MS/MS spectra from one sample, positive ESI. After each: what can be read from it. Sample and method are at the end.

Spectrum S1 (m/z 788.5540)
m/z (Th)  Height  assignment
184.0724  1.00
185.0804  0.15  C9H13O4+
186.0720  0.06  C6H13NNaO4+
729.4664  0.15
729.5271  0.15  C44H74O6P+
786.1666  0.06
Tentative composition C44H80NNaO7P+. Likely class: Glycerophospholipids. Another ion of the same compound would help confirm this. Observed at 2.3 min.

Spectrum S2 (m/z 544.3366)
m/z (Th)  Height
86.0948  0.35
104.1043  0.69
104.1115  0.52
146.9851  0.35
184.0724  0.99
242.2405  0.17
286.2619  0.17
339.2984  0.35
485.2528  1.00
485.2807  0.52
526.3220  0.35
Composition C26H52NNaO7P+; not identified further. Another ion of the same compound would help confirm this. Observed at 2.3 min.

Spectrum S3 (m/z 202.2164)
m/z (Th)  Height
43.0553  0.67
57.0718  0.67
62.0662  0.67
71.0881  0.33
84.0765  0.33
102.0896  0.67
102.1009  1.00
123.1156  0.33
Composition C12H28NO+; not identified further. This scan alone may not settle the call. Much of the strong signal is not assigned to this ion. Observed at 2.3 min.

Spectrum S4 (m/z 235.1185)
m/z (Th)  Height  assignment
41.0372  0.09  C3H5+
56.0467  0.09
57.0707  0.18  C4H9+
70.0646  0.37  C4H8N+
82.0518  0.28
103.0445  0.09
103.0545  0.18  C8H7+
110.0730  1.00
112.0456  0.09
114.1227  0.09
115.1246  0.09
148.0517  0.09
162.0945  0.18
166.0634  0.09
179.1147  0.09
217.1199  0.09
218.1108  0.09
235.1154  0.28
[M+H]+ of C11H14N4O2; best candidate, uncertain: Cyclo(his-pro), O=C1C(Cc2cnc[nH]2)N=C(O)C2CCCN12. Observed at 2.3 min.
Chance of each structure for C11H14N4O2 [M+H]+: 67% Cyclo(his-pro), O=C1C(Cc2cnc[nH]2)N=C(O)C2CCCN12 | 33% something else

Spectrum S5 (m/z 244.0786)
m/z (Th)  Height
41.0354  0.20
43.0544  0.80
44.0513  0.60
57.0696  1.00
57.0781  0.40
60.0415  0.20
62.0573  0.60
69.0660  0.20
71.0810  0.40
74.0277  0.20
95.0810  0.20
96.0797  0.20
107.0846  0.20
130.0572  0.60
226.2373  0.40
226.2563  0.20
By mass alone: 57.0696 C4H9+, 43.0544 C3H7+. The spectrum may be mixed. Observed at 2.3 min.

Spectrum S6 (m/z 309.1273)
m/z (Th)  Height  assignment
100.0314  0.33
128.0506  0.33  C9H6N+
148.1218  0.67
174.0581  0.67  C7H12NO2S+
189.0721  0.33  C12H13S+
240.2759  0.33
258.2794  1.00
Tentative composition C15H21N2O3S+. This scan alone may not settle the call. Observed at 2.3 min.

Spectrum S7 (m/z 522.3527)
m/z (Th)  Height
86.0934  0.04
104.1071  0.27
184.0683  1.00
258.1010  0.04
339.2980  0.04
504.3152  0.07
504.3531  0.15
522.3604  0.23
Composition C26H53NO7P+; not identified further. This scan alone may not settle the call. Much of the strong signal is not assigned to this ion. Observed at 2.3 min.

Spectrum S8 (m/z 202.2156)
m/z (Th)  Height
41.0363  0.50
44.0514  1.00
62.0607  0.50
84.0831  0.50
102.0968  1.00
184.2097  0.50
Composition C12H28NO+; not identified further. This scan alone may not settle the call. Much of the strong signal is not assigned to this ion. Observed at 2.3 min.

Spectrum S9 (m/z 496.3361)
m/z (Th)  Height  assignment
86.0922  0.09
89.0614  0.19
124.9923  0.09
133.0827  0.19
184.0762  1.00  C12H10NO+
283.1582  0.09
496.3354  0.09  C24H51NO7P+ precursor
Composition C24H51NO7P+; not identified further. Likely class: Glycerophospholipids. This scan alone may not settle the call. Observed at 2.3 min.

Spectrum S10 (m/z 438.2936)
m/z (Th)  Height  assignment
89.0561  0.50
133.0860  0.75
177.0990  0.25
184.0724  0.25  C5H15NO4P+
266.2834  1.00  C18H36N+
284.2896  0.50
364.2616  0.50  C18H39NO4P+
364.2777  0.25
420.2930  0.25
Composition C21H45NO6P+; not identified further. This scan alone may not settle the call. Observed at 2.3 min.

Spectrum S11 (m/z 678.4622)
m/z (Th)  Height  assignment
184.0724  1.00  C5H15NO4P+
185.0804  0.08  C9H13O4+
186.0854  0.08
Probably PC 27:1;O, C35H68NO9P, as [M+H]+. Observed at 2.3 min.

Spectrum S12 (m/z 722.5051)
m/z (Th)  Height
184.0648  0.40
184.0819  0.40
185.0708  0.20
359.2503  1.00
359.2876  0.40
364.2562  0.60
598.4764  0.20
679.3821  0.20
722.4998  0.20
Tentative composition C41H73NO7P+. Likely class: Glycerophospholipids. This scan alone may not settle the call. Observed at 2.3 min.

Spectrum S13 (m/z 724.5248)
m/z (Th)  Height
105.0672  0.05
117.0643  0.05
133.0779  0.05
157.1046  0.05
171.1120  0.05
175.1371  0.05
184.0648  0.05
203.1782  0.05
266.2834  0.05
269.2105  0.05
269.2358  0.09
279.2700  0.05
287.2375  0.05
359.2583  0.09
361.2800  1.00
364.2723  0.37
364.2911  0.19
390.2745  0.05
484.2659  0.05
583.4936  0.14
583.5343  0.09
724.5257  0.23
Composition C41H75NO7P+; not identified further. Observed at 2.3 min.

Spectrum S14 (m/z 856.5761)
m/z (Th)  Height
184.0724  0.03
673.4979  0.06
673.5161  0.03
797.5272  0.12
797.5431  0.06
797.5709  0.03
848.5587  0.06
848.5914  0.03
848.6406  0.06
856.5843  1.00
Tentative composition C48H84NNaO8P+. Another ion of the same compound would help confirm this. Observed at 2.3 min.

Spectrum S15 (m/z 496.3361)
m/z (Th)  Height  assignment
86.0909  0.09
89.0561  0.18
133.0795  0.09
184.0762  1.00  C12H10NO+
283.1771  0.18
Tentative composition C24H51NO7P+. Observed at 2.3 min.

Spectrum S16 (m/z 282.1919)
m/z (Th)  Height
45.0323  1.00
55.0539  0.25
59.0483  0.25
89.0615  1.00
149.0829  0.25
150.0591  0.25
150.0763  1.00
By mass alone: 59.0483 C3H7O+, 55.0539 C4H7+, 45.0323 C2H5O+. The spectrum may be mixed. Observed at 2.4 min.

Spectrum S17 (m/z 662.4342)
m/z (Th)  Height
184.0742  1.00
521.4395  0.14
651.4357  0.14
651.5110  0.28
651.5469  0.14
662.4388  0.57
Not annotated. The spectrum may be mixed. Observed at 2.4 min.

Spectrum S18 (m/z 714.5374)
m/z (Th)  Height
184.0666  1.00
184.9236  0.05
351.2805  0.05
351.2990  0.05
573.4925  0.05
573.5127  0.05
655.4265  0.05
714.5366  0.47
Composition C38H78NNaO7P+; not identified further. Another ion of the same compound would help confirm this. Observed at 2.4 min.

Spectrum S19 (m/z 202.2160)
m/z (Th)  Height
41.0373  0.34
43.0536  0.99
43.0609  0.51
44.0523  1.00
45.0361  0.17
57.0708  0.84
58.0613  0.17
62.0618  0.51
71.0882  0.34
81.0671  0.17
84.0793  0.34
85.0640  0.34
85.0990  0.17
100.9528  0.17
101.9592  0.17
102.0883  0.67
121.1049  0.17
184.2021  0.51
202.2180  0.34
Composition C12H28NO+; not identified further. This scan alone may not settle the call. Much of the strong signal is not assigned to this ion. Observed at 2.4 min.

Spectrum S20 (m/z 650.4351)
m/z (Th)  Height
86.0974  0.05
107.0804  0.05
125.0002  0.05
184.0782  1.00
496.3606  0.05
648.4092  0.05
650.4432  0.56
Tentative composition C33H65NO9P+. This scan alone may not settle the call. Much of the strong signal is not assigned to this ion. Observed at 2.4 min.

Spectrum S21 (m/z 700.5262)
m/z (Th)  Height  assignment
184.0762  0.58  C12H10NO+
184.0819  0.15
311.2545  1.00
337.2722  0.58  C21H37O3+
337.2850  0.58  C18H42O3P+
339.2777  0.15
364.2402  0.15
364.2670  0.73
390.2524  0.15
390.2885  0.44
559.4860  0.15  C33H68O4P+
559.5093  0.29  C37H67O3+
641.3647  0.15
641.4075  0.15
700.5316  0.73  C39H75NO7P+ precursor
Tentative composition C39H75NO7P+. Likely class: Glycerophospholipids. Observed at 2.4 min.

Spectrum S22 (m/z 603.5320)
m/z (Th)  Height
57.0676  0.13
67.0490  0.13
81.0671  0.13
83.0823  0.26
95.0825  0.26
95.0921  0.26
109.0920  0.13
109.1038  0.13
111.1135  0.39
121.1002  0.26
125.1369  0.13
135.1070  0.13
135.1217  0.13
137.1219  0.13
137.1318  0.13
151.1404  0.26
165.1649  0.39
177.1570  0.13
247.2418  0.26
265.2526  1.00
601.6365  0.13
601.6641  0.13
Composition C39H71O4+; not identified further. This scan alone may not settle the call. Observed at 2.4 min.

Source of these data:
Organism or sample type: Homo sapiens
Mass spectrometer: ABI Sciex 6600 TripleTOF
Material: Cultured cells
Genotype: circLARP2 knockout
Strain: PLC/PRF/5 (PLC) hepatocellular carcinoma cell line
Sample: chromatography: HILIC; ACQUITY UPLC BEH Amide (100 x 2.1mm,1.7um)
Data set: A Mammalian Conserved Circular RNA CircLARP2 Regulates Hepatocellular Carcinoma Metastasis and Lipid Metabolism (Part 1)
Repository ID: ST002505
